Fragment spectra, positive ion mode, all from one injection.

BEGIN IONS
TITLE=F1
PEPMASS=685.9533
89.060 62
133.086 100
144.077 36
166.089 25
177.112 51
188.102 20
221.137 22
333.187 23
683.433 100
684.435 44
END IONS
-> Fragments with one fitting formula: 89.060 C4H9O2+. Often a marker: 89.060 (polyethylene glycol unit); isomers are possible. RT 427 s.

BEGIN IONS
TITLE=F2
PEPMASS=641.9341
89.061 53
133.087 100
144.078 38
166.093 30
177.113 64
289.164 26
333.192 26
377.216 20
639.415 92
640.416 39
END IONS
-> Fragments with one fitting formula: 89.061 C4H9O2+. Often a marker: 89.061 (polyethylene glycol unit); isomers are possible. RT 428 s.

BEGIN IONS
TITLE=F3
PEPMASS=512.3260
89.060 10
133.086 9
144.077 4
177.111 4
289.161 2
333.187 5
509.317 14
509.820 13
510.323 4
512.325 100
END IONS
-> Fragments with one fitting formula: 89.060 C4H9O2+. Often a marker: 89.060 (polyethylene glycol unit); isomers are possible. RT 432 s.

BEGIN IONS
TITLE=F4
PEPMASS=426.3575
85.028 60 C4H5O2+
105.033 14 C7H5O+
133.086 8
152.993 10
165.093 7
180.990 7
233.070 9
367.286 8 C22H39O4+
407.064 9
426.357 100 precursor
END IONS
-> Best ion formula, uncertain: C25H48NO4+. (p = 0.61). RT 441 s.

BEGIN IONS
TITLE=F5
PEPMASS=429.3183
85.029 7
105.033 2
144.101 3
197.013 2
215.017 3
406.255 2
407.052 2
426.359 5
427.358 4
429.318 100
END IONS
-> Fragments with one fitting formula: 85.029 C4H5O2+. RT 442 s.

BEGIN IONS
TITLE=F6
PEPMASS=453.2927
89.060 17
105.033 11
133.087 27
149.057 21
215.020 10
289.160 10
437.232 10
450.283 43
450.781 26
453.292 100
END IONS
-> Fragments with one fitting formula: 89.060 C4H9O2+. Often a marker: 89.060 (polyethylene glycol unit); isomers are possible. RT 443 s.

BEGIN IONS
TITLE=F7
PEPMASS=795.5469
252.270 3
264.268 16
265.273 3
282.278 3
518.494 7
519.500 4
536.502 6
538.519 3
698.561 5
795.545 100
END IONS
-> Best ion formula, uncertain: C39H80NaO14+. This ion alone may not settle the call. RT 444 s.

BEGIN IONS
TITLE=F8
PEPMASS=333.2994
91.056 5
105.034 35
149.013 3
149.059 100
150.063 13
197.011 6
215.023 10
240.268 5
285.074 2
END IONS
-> Best ion formula, uncertain: C19H41O4+. A better scan would help confirm this. RT 446 s.

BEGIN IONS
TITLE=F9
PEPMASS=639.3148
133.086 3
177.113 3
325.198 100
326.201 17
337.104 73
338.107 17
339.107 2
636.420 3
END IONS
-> Tentative formulas, best first: C36H47O10+ 0.12. RT 446 s.

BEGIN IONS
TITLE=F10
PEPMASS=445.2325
177.028 5 C4H11NaO4P+
179.067 24 C8H12NaO3+
259.034 19 C8H13NaO6P+
287.102 6 C11H21NaO5P+
315.096 23 C12H21NaO6P+
333.107 14 C12H23NaO7P+
371.159 5 C16H29NaO6P+
389.170 30 C16H31NaO7P+
443.334 100
445.232 65 precursor
END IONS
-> Best ion formula, uncertain: C20H39NaO7P+. Likely class: Organic phosphonic acids and derivatives. (p = 0.90). RT 449 s.

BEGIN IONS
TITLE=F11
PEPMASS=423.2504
134.984 11 C3H4O4P+
152.994 45 C3H6O5P+
162.979 31 C4H4O5P+
180.989 100 C4H6O6P+
181.992 4
199.000 18 C4H8O7P+
237.051 4 C8H14O6P+
END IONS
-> [M+H]+ of C20H39O7P; best candidate, uncertain: dibutyl 2-dibutoxyphosphorylbutanedioate, CCCCOC(=O)CC(C(=O)OCCCC)P(=O)(OCCCC)OCCCC. A better scan would help confirm this. (p = 0.58). RT 449 s.
Chance of each structure for C20H39O7P [M+H]+: dibutyl 2-dibutoxyphosphorylbutanedioate, CCCCOC(=O)CC(C(=O)OCCCC)P(=O)(OCCCC)OCCCC 0.58 | other 0.42

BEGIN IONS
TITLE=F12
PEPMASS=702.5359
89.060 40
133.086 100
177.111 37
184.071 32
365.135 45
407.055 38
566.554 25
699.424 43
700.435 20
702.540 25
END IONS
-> Fragments with one fitting formula: 89.060 C4H9O2+. Often a marker: 89.060 (polyethylene glycol unit); isomers are possible. RT 452 s.

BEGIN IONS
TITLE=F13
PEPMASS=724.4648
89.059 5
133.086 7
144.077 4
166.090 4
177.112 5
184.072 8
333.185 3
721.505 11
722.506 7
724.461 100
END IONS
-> Fragments with one fitting formula: 89.059 C4H9O2+. Often a marker: 89.059 (polyethylene glycol unit); isomers are possible. RT 462 s.

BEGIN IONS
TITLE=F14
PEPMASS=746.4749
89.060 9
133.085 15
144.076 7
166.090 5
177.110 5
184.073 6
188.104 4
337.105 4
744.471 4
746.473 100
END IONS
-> Fragments with one fitting formula: 89.060 C4H9O2+. Often a marker: 89.060 (polyethylene glycol unit); isomers are possible. Tentative formulas, best first: C40H70NNaO8P+ 0.18. RT 462 s.

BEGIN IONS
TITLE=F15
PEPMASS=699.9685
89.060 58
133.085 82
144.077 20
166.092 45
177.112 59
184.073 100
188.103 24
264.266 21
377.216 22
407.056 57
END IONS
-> Fragments with one fitting formula: 89.060 C4H9O2+. Often a marker: 89.060 (polyethylene glycol unit); isomers are possible. RT 464 s.

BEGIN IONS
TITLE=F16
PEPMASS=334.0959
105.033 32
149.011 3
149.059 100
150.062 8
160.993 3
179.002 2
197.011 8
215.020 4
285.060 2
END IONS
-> Unknown. RT 464 s.

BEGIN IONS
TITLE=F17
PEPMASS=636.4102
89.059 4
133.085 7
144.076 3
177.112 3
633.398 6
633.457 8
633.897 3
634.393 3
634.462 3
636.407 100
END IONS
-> Fragments with one fitting formula: 89.059 C4H9O2+. Often a marker: 89.059 (polyethylene glycol unit); isomers are possible. RT 465 s.

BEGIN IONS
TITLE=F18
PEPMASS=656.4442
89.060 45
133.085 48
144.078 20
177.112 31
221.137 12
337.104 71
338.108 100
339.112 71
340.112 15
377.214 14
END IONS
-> Fragments with one fitting formula: 89.060 C4H9O2+. Often a marker: 89.060 (polyethylene glycol unit); isomers are possible. RT 465 s.

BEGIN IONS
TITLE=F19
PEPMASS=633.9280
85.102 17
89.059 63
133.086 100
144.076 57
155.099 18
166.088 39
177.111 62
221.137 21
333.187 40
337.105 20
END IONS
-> Fragments with one fitting formula: 89.059 C4H9O2+, 85.102 C6H13+. Often a marker: 89.059 (polyethylene glycol unit); isomers are possible. RT 466 s.

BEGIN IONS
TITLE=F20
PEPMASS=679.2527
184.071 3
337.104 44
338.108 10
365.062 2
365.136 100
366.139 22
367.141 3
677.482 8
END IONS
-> Tentative formulas, best first: C40H39O10+ 0.14. RT 469 s.

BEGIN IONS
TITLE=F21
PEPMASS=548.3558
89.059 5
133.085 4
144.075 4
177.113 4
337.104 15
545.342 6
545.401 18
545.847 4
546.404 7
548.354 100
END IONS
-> Fragments with one fitting formula: 89.059 C4H9O2+. Often a marker: 89.059 (polyethylene glycol unit); isomers are possible. RT 470 s.

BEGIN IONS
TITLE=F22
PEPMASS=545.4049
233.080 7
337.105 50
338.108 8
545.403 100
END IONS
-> Best ion formula, uncertain: C28H58NaO8+. This ion alone may not settle the call. RT 480 s.

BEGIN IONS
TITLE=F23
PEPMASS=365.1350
105.033 4
163.075 4 C10H11O2+
243.098 5
285.063 2
337.203 10
365.135 100 precursor
END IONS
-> Ion C20H22NaO5+, likely [M+Na]+ of C20H22O5; structure open. (p = 0.93). RT 484 s.
Chance of each structure for C20H22O5 [M+Na]+: Di(propylene glycol) dibenzoate, CC(COCC(C)OC(=O)c1ccccc1)OC(=O)c1ccccc1 0.22 | 2-(2-benzoyloxypropoxy)propyl benzoate, CC(COC(=O)c1ccccc1)OCC(C)OC(=O)c1ccccc1 0.18 | 1-(1-benzoyloxypropoxy)propyl benzoate, CCC(OC(=O)c1ccccc1)OC(CC)OC(=O)c1ccccc1 0.07 | 3-(3-benzoyloxypropoxy)propyl benzoate, O=C(OCCCOCCCOC(=O)c1ccccc1)c1ccccc1 0.03 | other 0.50

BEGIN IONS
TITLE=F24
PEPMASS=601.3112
179.067 12 C8H12NaO3+
259.034 12
315.097 37
316.101 6
365.136 6
471.178 8 C20H33NaO9P+
499.240 11
527.238 14 C24H41NaO9P+
545.249 19 C24H43NaO10P+
601.312 100 precursor
END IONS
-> Ion C28H51NaO10P+, likely [M+Na]+ of C28H51O10P; structure open. (p = 0.83). RT 494 s.

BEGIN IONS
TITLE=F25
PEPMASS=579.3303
152.993 11 C3H6O5P+
162.978 14 C4H4O5P+
180.989 59 C4H6O6P+
216.987 11 C7H6O6P+
234.999 40 C7H8O7P+
244.983 20 C8H6O7P+
262.995 100
263.996 16
319.059 13
393.134 9 C16H26O9P+
END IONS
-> Ion C28H52O10P+, likely [M+H]+ of C28H51O10P; structure open. A better scan would help confirm this. (p = 0.76). RT 496 s.
Chance of each structure for C28H51O10P [M+H]+: CCCCOC(=O)CC(C(=O)OCCCC)P(=O)(OCCCC)C(CC(=O)OCCCC)C(=O)OCCCC (in silico) 0.13 | other 0.87

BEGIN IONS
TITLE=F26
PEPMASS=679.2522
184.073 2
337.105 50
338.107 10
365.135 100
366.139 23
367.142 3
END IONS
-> Tentative formulas, best first: C40H39O10+ 0.12. RT 501 s.

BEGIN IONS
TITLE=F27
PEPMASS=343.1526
86.095 4
105.033 92 C7H5O+
106.037 6
163.075 100 C10H11O2+
164.076 7
184.070 11
264.272 5
END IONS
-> [M+H]+ of C20H22O5; best candidate, uncertain: Di(propylene glycol) dibenzoate, CC(COCC(C)OC(=O)c1ccccc1)OC(=O)c1ccccc1. Likely class: Benzene and substituted derivatives. (p = 0.60). RT 523 s.
Chance of each structure for C20H22O5 [M+H]+: Di(propylene glycol) dibenzoate, CC(COCC(C)OC(=O)c1ccccc1)OC(=O)c1ccccc1 0.60 | 2-(2-benzoyloxypropoxy)propyl benzoate, CC(COC(=O)c1ccccc1)OCC(C)OC(=O)c1ccccc1 0.11 | 3-(3-benzoyloxypropoxy)propyl benzoate, O=C(OCCCOCCCOC(=O)c1ccccc1)c1ccccc1 0.10 | 2-(1-benzoyloxypropan-2-yloxy)propyl benzoate, CC(COC(=O)c1ccccc1)OC(C)COC(=O)c1ccccc1 0.09 | other 0.10

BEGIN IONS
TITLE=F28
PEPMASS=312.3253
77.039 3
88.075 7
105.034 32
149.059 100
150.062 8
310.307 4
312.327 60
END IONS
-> Composition C20H42NO+; not identified further. A better scan would help confirm this. RT 533 s.

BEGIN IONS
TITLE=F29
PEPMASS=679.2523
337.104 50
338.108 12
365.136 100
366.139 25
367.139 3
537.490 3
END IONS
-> Tentative formulas, best first: C40H39O10+ 0.14. RT 535 s.

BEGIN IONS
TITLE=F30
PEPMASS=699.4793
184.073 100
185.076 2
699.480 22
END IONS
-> A weak lead: PC 30:4, C38H68NO8P, [M+H]+. The selected precursor is its M+1 isotope peak. (p = 0.60). RT 542 s.

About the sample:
Species: Homo sapiens
Mass spectrometer: maXis
Preparation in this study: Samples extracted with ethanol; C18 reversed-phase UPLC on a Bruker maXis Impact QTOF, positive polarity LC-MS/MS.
Sample: method: C18 RP-UPLC maXis Impact positive mode; material: feces; clinical group: healthy late preterm infant
MassIVE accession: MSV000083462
